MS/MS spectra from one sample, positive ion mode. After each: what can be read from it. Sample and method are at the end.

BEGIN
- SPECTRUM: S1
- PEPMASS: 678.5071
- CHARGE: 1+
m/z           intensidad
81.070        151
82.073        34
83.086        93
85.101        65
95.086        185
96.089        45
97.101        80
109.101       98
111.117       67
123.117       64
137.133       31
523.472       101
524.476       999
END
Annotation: Ion formula C36H73NO8P+; adduct and structure open. Retention 5.6 min.

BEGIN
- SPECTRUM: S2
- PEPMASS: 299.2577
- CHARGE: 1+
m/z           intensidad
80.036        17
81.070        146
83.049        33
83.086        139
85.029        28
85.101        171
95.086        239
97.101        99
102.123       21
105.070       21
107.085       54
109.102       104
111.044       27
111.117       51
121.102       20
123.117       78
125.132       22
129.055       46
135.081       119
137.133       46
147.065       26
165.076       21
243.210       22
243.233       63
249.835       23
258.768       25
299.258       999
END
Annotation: Tentatively the lipid MG 15:0 (C18H36O4, [M+H-H2O]+). (p = 0.60). Retention 4.8 min.
Annotated peaks: m/z 81.070 C6H9+; m/z 83.049 C5H7O+; m/z 83.086 C6H11+; m/z 85.029 C4H5O2+; m/z 85.101 C6H13+; m/z 95.086 C7H11+; m/z 97.101 C7H13+; m/z 105.070 C8H9+; m/z 107.085 C8H11+; m/z 109.102 C8H13+; m/z 111.044 C6H7O2+; m/z 111.117 C8H15+; m/z 121.102 C9H13+; m/z 123.117 C9H15+; m/z 125.132 C9H17+; m/z 129.055 C6H9O3+; m/z 135.081 C9H11O+; m/z 137.133 C10H17+; m/z 243.233 C15H31O2+ (C3H4O lost); m/z 299.258 C18H35O3+ (precursor)

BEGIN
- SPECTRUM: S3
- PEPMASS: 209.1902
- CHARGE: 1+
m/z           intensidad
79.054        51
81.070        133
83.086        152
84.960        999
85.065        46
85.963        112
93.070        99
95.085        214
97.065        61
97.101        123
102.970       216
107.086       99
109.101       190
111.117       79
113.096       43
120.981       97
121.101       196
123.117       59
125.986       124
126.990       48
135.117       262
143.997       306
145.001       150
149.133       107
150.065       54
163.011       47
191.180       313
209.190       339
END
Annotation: Tentatively the lipid FA 14:1 (C14H26O2, [M+H-H2O]+). Retention 4.7 min.

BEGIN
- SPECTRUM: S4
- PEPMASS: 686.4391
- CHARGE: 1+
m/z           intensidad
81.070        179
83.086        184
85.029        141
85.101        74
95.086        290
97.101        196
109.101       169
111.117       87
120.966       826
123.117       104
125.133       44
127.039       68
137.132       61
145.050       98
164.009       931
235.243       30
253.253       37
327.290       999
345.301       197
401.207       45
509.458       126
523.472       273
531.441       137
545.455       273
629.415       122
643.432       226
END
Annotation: Neutral losses: HNCO to 643.432. By mass alone: 145.050 C6H9O4+, 137.132 C10H17+, 127.039 C6H7O3+, 123.117 C9H15+, 111.117 C8H15+, 109.101 C8H13+, 97.101 C7H13+, 95.086 C7H11+, 85.101 C6H13+, 85.029 C4H5O2+, 83.086 C6H11+, 81.070 C6H9+. Retention 5.2 min.

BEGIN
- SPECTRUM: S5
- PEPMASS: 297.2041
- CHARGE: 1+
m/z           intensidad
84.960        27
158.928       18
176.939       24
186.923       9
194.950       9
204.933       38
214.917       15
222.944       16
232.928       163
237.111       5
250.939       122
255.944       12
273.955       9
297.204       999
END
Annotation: Ion formula C15H30NaO4+; adduct and structure open. Another ion of the same compound would help confirm this. Retention 3.9 min.

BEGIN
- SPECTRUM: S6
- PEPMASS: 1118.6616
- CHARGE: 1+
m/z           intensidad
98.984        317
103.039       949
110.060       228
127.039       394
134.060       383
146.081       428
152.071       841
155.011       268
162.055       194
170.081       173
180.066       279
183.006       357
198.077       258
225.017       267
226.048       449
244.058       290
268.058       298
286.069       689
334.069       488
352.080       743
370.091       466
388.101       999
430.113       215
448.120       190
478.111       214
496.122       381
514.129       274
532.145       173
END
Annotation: By mass alone: 170.081 C8H12NO3+, 152.071 C8H10NO2+, 146.081 C6H12NO3+, 127.039 C6H7O3+, 110.060 C6H8NO+, 103.039 C4H7O3+. Retention 5.5 min.

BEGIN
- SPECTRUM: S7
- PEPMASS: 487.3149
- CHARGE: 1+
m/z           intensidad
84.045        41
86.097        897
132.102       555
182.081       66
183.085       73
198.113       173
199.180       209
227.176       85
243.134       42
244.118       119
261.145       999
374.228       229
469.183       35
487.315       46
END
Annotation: By mass alone: 132.102 C6H14NO2+, 86.097 C5H12N+. Commonly read as 86.097 (leucine or isoleucine immonium), though other structures fit. Retention 2.6 min.

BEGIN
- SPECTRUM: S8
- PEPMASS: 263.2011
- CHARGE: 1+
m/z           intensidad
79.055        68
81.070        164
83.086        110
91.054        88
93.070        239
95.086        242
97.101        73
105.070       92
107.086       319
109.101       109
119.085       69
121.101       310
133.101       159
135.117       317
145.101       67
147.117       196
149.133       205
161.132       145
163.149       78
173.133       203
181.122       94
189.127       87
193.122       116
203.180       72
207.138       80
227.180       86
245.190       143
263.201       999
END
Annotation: Neutral losses: H2O to 245.190, 2 H2O to 227.180, C4H8 to 207.138, C2H4O2 to 203.180. By mass alone: 173.133 C13H17+, 163.149 C12H19+, 161.132 C12H17+, 149.133 C11H17+, 147.117 C11H15+, 145.101 C11H13+, 135.117 C10H15+, 133.101 C10H13+, 121.101 C9H13+, 119.085 C9H11+, 109.101 C8H13+, 107.086 C8H11+, 105.070 C8H9+, 97.101 C7H13+, 95.086 C7H11+, 93.070 C7H9+, 91.054 C7H7+, 83.086 C6H11+, 81.070 C6H9+, 79.055 C6H7+. Commonly read as 91.054 (benzyl or tropylium), though other structures fit. Retention 3.1 min.

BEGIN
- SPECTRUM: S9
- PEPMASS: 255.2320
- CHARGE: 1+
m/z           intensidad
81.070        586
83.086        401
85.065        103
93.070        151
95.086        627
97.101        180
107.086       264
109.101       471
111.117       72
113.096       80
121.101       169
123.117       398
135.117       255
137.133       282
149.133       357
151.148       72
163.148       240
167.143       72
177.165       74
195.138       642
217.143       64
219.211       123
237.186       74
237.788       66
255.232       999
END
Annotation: Ion formula C16H31O2+; adduct and structure open. (p = 1.00). Retention 4.5 min.
Annotated peaks: m/z 81.070 C6H9+; m/z 83.086 C6H11+; m/z 85.065 C5H9O+; m/z 93.070 C7H9+; m/z 95.086 C7H11+; m/z 97.101 C7H13+; m/z 107.086 C8H11+; m/z 109.101 C8H13+; m/z 111.117 C8H15+; m/z 113.096 C7H13O+; m/z 121.101 C9H13+; m/z 123.117 C9H15+; m/z 135.117 C10H15+; m/z 137.133 C10H17+; m/z 151.148 C11H19+; m/z 167.143 C11H19O+ (C5H12O lost); m/z 177.165 C13H21+ (C3H10O2 lost); m/z 219.211 C16H27+ (2 H2O lost); m/z 255.232 C16H31O2+ (precursor)

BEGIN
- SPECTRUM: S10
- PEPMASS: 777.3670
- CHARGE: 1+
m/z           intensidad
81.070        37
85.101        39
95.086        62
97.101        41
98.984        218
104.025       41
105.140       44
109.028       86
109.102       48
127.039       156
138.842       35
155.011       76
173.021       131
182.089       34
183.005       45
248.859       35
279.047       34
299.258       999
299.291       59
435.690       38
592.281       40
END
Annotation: By mass alone: 127.039 C6H7O3+, 109.028 C6H5O2+, 95.086 C7H11+. Retention 4.5 min.

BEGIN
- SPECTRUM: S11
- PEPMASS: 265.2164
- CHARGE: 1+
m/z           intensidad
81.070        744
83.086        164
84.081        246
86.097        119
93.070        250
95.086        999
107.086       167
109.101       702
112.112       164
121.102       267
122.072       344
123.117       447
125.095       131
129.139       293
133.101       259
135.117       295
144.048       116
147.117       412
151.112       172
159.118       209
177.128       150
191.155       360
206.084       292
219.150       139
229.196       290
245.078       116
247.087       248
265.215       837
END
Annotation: Neutral losses: 2 H2O to 229.196. By mass alone: 151.112 C10H15O+, 147.117 C11H15+, 135.117 C10H15+, 133.101 C10H13+, 129.139 C7H17N2+, 123.117 C9H15+, 121.102 C9H13+, 109.101 C8H13+, 107.086 C8H11+, 95.086 C7H11+, 93.070 C7H9+, 86.097 C5H12N+, 83.086 C6H11+, 81.070 C6H9+. Retention 3.3 min.

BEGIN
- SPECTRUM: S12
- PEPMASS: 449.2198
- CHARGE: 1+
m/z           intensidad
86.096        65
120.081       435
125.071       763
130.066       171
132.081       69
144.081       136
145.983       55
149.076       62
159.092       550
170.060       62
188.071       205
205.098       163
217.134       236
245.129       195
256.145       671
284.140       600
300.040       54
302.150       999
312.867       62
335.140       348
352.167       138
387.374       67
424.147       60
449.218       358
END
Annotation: Ranked ion formulas (unconfirmed): C22H30FN4O5+ (score 0.83, explains 95%). Top candidate: [M+H]+ of C22H29FN4O5. If C22H30FN4O5+: main product ions: 302.150 C16H20N3O3+, 256.145 C15H18N3O+, 188.071 C11H10NO2+, 170.060 C11H8NO+, 159.092 C10H11N2+, 149.076 C10H10F+, 144.081 C10H10N+, 132.081 C9H10N+, 125.071 C6H9N2O+, 120.081 C8H10N+, 86.096 C5H12N+. Retention 3.0 min.

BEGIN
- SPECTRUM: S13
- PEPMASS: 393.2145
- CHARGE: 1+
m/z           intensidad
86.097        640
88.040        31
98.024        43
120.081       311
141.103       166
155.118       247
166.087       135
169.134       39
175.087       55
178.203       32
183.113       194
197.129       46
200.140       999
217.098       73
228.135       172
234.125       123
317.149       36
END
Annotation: [M+H]+ of C19H28N4O5; a weak lead is Asn-Ile-Phe, CCC(C)C(NC(=O)C(N)CC(N)=O)C(=O)NC(Cc1ccccc1)C(=O)O or something close to it. Class: Polypeptides. (p = 0.52). Retention 2.5 min.
Ranked candidates for C19H28N4O5 [M+H]+: Asn-Ile-Phe, CCC(C)C(NC(=O)C(N)CC(N)=O)C(=O)NC(Cc1ccccc1)C(=O)O: 9%; Asn-Leu-Phe, CC(C)CC(NC(=O)C(N)CC(N)=O)C(=O)NC(Cc1ccccc1)C(=O)O: 8%; not listed: 83%
Annotated peaks: m/z 86.097 C5H12N+; m/z 98.024 C4H4NO2+; m/z 120.081 C8H10N+; m/z 141.103 C7H13N2O+; m/z 155.118 C8H15N2O+; m/z 166.087 C9H12NO2+; m/z 175.087 C10H11N2O+; m/z 183.113 C9H15N2O2+; m/z 197.129 C10H17N2O2+; m/z 200.140 C9H18N3O2+; m/z 217.098 C12H13N2O2+; m/z 228.135 C10H18N3O3+; m/z 234.125 C12H16N3O2+

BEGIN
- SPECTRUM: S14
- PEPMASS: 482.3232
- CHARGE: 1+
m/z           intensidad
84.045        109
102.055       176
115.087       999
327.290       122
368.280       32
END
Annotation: Ranked ion formulas (unconfirmed): C25H44N3O6+ (score 0.78, explains 100%). Top candidate: [M+H]+ of C25H43N3O6. If C25H44N3O6+: fragments: 327.290 C20H39O3+, 115.087 C5H11N2O+, 102.055 C4H8NO2+, 84.045 C4H6NO+. Retention 5.2 min.

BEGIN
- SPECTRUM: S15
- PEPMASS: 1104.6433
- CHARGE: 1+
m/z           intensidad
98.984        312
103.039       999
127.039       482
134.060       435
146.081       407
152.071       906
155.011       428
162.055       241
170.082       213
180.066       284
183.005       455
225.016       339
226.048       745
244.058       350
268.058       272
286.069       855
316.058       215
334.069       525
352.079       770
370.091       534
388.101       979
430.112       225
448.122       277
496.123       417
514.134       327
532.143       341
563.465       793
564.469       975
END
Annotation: By mass alone: 170.082 C8H12NO3+, 152.071 C8H10NO2+, 146.081 C6H12NO3+, 127.039 C6H7O3+, 103.039 C4H7O3+. Retention 5.4 min.

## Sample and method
Sample origin: Bacillus subtilis
MS platform: Q Exactive
Dataset: Bacillus-Fungus interaction IV
Accession: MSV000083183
